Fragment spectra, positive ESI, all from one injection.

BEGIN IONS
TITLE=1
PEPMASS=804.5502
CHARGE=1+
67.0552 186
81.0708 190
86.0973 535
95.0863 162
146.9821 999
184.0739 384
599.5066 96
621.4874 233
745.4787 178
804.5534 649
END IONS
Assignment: Ion formula probably C44H80NNaO8P+. Retention 698 s.
Assigned peaks: 804.5534: C44H80NNaO8P+ (precursor); 745.4787: C41H71NaO8P+ loss of C3H9N; 146.9821: C2H5NaO4P+; 95.0863: C7H11+; 86.0973: C5H12N+; 81.0708: C6H9+; 67.0552: C5H7+

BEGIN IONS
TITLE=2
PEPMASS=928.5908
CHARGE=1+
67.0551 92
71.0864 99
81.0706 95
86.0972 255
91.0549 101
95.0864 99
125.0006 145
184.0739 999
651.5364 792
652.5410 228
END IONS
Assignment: Ion formula probably C49H87NO13P+. A better scan would help confirm this. Retention 697 s.
Assigned peaks: 125.0006: C2H6O4P+; 95.0864: C7H11+; 91.0549: C7H7+; 81.0706: C6H9+; 71.0864: C5H11+; 67.0551: C5H7+

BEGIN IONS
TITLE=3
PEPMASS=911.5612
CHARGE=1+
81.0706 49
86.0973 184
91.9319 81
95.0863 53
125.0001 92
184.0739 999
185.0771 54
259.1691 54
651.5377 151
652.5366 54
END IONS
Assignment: Fragments with one fitting formula: 95.0863 C7H11+, 86.0973 C5H12N+. No formula scored well. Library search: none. Retention 701 s.

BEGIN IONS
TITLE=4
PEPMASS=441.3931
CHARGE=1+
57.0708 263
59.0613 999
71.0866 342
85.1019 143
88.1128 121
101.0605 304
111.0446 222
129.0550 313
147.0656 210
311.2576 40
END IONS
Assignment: Likely formula C27H52O4 ([M+H]+, ion C27H53O4+). Likely class: Fatty Acyls. Retention 694 s.
Assigned peaks: 147.0656: C6H11O4+; 129.0550: C6H9O3+; 111.0446: C6H7O2+; 101.0605: C5H9O2+; 85.1019: C6H13+; 71.0866: C5H11+; 57.0708: C4H9+
Possible structures for C27H52O4 [M+H]+ (probability): CCCCCCCCCCCCCOC(=O)CCCCC(=O)OCCCCCCCC (in silico) (0.14); something else (0.86)

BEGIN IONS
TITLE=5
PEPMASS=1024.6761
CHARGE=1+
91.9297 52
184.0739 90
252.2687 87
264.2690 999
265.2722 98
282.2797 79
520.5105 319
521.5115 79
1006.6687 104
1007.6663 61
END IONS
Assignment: Likely formula C52H97NO18 ([M+H]+, ion C52H98NO18+). Retention 700 s.
Assigned peaks: 1007.6663: C52H95O18+ loss of NH3; 1006.6687: C52H96NO17+ loss of H2O; 282.2797: C18H36NO+; 264.2690: C18H34N+; 252.2687: C17H34N+
Possible structures for C52H97NO18 [M+H]+ (probability): CCCCCCCCCCCCCC=CC(O)C(COC1OC(CO)C(OC2OC(CO)C(OC3OC(CO)C(O)C(O)C3O)C(O)C2O)C(O)C1O)NC(=O)CCCCCCCCCCCCCCC (0.30); iGb3Cer d18:1/16:0, CCCCCCCCCCCCCC=CC(O)C(COC1OC(CO)C(OC2OC(CO)C(O)C(OC3OC(CO)C(O)C(O)C3O)C2O)C(O)C1O)NC(=O)CCCCCCCCCCCCCCC (0.16); CCCCCCCCCCCCCC=CC(O)C(COC1OC(COC2OC(COC3OC(CO)C(O)C(O)C3O)C(O)C(O)C2O)C(O)C(O)C1O)NC(=O)CCCCCCCCCCCCCCC (0.07); something else (0.47)

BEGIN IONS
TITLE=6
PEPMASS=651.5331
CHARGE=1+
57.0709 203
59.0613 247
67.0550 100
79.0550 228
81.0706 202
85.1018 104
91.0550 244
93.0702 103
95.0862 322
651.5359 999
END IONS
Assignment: Ion formula probably C43H71O4+. Retention 700 s.
Assigned peaks: 651.5359: C43H71O4+ (precursor); 95.0862: C7H11+; 93.0702: C7H9+; 91.0550: C7H7+; 85.1018: C6H13+; 81.0706: C6H9+; 79.0550: C6H7+; 67.0550: C5H7+; 57.0709: C4H9+

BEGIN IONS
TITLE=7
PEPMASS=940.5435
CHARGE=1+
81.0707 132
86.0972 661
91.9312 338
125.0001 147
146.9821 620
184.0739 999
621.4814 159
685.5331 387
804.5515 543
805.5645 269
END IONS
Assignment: Fragments with one fitting formula: 86.0972 C5H12N+, 81.0707 C6H9+. No formula scored well. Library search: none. Retention 694 s.

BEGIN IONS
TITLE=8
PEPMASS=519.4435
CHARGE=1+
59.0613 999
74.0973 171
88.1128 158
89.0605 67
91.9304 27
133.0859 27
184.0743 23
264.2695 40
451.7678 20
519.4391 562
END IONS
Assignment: Ion formula C31H60NaO4+; adduct and structure open. Another ion of the same compound would help confirm this. Much of the strong signal is not assigned to this ion. Retention 702 s.

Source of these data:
MS platform: Q-Exactive
Preparation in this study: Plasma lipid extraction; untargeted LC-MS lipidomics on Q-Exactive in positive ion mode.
Run type: pooled QC
Dataset: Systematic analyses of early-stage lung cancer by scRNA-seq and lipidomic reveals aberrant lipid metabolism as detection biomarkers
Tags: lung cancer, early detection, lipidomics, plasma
